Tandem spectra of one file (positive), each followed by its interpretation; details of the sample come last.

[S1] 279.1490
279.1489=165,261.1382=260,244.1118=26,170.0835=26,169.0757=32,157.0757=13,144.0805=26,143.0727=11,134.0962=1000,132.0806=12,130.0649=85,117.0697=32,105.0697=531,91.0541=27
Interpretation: [M+H]+ of C18H18N2O, probably 1-(1H-indol-3-yl)-2-(2-phenylethylamino)ethanone, O=C(CNCCc1ccccc1)c1c[nH]c2ccccc12. Class: Indoles and derivatives. It comes off at 3.6 min.
Peaks: 105.0697 = C8H9+ from *CCc1ccccc1; 130.0649 = C9H8N+ indolylmethyl (quinolinium); 134.0962 = C9H12N+ from *CNCCc1ccccc1; 261.1382 = C18H17N2+ loss of H2O; 279.1489 = C18H19N2O+ precursor
Candidates for C18H18N2O [M+H]+, with the chance of each: 1-(1H-indol-3-yl)-2-(2-phenylethylamino)ethanone, O=C(CNCCc1ccccc1)c1c[nH]c2ccccc12 (75%); none of these (25%)

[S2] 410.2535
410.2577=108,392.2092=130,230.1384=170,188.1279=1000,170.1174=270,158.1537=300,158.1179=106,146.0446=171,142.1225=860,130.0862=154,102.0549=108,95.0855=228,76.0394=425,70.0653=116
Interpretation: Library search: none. Tentative formulas, best first: C22H36NO6+ (score 0.78, explains 89%). Assuming C22H36NO6+: fragments: 230.1384 C11H20NO4+, 188.1279 C9H18NO3+, 170.1174 C9H16NO2+, 158.1537 C9H20NO+, 158.1179 C8H16NO2+, 95.0855 C7H11+. It comes off at 3.6 min.

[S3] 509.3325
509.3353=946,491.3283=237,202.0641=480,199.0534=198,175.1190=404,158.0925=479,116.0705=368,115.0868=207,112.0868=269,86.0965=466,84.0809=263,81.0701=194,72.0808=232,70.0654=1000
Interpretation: Tentative composition C26H45N4O6+. It comes off at 3.7 min.
Peaks: 70.0654 = C4H8N+; 72.0808 = C4H10N+; 81.0701 = C6H9+; 84.0809 = C5H10N+; 86.0965 = C5H12N+; 112.0868 = C5H10N3+; 115.0868 = C5H11N2O+; 116.0705 = C5H10NO2+; 158.0925 = C6H12N3O2+; 175.1190 = C6H15N4O2+; 202.0641 = C15H8N+; 509.3353 = C26H45N4O6+ precursor

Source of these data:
Source given for the study: environmental samples
Mass spectrometer: Q Exactive
Preparation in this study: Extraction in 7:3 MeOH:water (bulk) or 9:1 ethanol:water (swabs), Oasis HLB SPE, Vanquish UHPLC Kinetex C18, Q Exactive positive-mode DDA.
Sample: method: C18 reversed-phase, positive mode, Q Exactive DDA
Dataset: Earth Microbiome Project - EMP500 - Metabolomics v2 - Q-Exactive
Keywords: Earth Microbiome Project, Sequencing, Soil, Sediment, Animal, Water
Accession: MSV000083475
